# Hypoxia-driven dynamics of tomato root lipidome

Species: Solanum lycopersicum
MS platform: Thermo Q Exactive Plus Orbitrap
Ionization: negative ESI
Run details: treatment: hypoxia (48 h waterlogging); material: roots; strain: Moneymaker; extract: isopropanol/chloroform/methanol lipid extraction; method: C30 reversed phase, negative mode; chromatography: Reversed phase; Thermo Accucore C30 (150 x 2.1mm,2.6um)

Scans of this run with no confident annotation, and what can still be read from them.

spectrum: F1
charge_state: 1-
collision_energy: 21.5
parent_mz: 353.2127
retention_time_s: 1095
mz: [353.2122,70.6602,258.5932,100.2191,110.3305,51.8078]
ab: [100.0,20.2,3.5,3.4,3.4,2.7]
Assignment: Ion formula probably C23H29O3-. This scan alone may not settle the call.

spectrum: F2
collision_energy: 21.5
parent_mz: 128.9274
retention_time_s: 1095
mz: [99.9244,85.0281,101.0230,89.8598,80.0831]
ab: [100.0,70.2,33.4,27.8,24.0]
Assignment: Reads as inorganic or metal-containing ion. This scan alone may not settle the call. Confidence 0.78. The spectrum may be mixed.

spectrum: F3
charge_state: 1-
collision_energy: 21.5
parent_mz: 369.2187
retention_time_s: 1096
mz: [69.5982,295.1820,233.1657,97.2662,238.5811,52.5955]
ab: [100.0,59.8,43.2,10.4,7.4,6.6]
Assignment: Ion formula probably C22H29N2O3-. Much of the strong signal is not assigned to this ion.

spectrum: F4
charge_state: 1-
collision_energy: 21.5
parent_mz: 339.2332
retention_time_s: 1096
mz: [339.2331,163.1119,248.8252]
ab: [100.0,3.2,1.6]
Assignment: [M-H]- of C23H32O2, probably 2,2`-Methylenebis(6-tert-butyl-p-cresol), Cc1cc(Cc2cc(C)cc(C(C)(C)C)c2O)c(O)c(C(C)(C)C)c1. Confidence 0.83.
Annotated peaks: 339.2331 C23H31O2- precursor | 163.1119 C11H15O- (piece *c1cc(C)cc(C(C)(C)C)c1O)
Possible structures for C23H32O2 [M-H]- (probability): 0.83 2,2`-Methylenebis(6-tert-butyl-p-cresol), Cc1cc(Cc2cc(C)cc(C(C)(C)C)c2O)c(O)c(C(C)(C)C)c1 | 0.17 something else

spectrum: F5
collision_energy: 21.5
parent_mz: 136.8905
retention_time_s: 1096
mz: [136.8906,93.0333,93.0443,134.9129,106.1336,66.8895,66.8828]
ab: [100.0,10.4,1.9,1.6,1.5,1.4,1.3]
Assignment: Reads as inorganic or metal-containing ion. This scan alone may not settle the call. Confidence 0.78.

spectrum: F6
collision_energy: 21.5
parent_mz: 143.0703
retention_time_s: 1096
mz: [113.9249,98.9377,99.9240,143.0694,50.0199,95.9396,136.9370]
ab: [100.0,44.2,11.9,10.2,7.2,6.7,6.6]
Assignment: Reads as inorganic or metal-containing ion. Confidence 0.80. The spectrum may be mixed.

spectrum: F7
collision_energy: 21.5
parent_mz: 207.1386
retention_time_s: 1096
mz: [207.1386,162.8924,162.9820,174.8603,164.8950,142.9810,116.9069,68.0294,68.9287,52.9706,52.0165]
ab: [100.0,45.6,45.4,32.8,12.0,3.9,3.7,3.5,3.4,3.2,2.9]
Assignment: Reads as inorganic or metal-containing ion. Confidence 0.80. The spectrum may be mixed.

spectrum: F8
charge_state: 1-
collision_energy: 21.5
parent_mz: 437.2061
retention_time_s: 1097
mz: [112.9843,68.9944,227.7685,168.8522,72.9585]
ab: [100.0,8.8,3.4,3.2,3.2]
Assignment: Ion formula probably C23H30N2NaO5-. Another ion of the same compound would help confirm this.

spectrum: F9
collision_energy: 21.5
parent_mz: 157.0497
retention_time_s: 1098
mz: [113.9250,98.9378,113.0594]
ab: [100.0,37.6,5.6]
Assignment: Reads as inorganic or metal-containing ion. Confidence 0.80. The spectrum may be mixed.

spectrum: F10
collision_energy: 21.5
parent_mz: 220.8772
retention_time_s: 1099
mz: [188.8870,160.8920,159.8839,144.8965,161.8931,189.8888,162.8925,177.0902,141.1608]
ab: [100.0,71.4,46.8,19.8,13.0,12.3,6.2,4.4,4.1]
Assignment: Reads as inorganic or metal-containing ion. Confidence 0.80.

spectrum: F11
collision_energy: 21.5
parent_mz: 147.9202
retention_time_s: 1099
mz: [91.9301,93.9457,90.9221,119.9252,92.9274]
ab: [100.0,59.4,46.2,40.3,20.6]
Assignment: Reads as inorganic or metal-containing ion. Confidence 0.80.

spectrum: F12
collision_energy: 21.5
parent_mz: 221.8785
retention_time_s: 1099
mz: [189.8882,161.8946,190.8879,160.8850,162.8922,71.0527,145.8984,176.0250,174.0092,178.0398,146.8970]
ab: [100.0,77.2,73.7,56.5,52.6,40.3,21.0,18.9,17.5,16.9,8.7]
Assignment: Reads as inorganic or metal-containing ion. Confidence 0.80.

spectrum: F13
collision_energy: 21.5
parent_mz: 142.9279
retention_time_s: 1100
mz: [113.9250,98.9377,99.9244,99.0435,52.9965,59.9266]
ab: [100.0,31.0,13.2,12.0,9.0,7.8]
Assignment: Reads as inorganic or metal-containing ion. Confidence 0.80.

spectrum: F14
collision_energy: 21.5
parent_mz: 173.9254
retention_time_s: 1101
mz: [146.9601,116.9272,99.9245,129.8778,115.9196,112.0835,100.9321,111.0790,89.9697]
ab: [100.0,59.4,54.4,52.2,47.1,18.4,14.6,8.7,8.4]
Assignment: Reads as inorganic or metal-containing ion. Confidence 0.80.

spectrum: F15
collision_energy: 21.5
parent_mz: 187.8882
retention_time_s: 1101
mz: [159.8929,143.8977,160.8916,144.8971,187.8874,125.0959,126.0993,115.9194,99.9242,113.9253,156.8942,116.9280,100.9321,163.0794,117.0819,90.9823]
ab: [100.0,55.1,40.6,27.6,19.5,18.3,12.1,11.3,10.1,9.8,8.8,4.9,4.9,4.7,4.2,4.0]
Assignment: Reads as inorganic or metal-containing ion. Confidence 0.80.

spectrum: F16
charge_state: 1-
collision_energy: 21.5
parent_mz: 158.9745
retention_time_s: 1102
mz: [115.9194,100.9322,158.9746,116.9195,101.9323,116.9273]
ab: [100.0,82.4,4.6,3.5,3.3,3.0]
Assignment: Reads as inorganic or metal-containing ion. Confidence 0.80.

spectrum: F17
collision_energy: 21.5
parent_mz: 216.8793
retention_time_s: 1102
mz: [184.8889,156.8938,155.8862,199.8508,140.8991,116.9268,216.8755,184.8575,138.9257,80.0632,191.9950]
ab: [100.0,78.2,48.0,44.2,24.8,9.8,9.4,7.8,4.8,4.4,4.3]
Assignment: Reads as inorganic or metal-containing ion. Confidence 0.80.

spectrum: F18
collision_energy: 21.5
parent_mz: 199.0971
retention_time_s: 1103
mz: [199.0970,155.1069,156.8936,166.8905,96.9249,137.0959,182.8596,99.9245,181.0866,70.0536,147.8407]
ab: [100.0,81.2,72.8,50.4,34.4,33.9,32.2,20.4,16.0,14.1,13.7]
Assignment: Neutral losses: CO2 to 155.1069. The spectrum may be mixed.

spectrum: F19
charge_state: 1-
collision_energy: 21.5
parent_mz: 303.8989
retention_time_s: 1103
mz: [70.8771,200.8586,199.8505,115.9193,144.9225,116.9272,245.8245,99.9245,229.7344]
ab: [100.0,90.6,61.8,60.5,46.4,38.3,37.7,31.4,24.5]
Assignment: Reads as inorganic or metal-containing ion. Confidence 0.80.

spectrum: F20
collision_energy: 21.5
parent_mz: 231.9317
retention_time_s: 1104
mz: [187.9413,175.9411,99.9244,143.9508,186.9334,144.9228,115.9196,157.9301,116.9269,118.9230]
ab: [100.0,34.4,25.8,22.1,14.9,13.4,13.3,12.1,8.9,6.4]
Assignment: Reads as inorganic or metal-containing ion. Confidence 0.80.

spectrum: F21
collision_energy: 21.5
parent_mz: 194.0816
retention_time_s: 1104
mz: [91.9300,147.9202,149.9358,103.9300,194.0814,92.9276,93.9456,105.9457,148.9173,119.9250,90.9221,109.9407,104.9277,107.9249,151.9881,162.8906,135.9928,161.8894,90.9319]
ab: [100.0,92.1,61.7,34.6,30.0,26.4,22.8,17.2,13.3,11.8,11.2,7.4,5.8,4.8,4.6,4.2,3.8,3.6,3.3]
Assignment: Reads as inorganic or metal-containing ion. Confidence 0.80. The spectrum may be mixed.

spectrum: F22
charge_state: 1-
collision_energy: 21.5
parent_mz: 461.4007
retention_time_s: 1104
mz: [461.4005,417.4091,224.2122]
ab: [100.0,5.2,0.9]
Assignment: Ion formula C30H53O3-; adduct and structure open. This scan alone may not settle the call. Confidence 0.95.
Annotated peaks: 461.4005 C30H53O3- precursor | 417.4091 C29H53O- loss of CO2
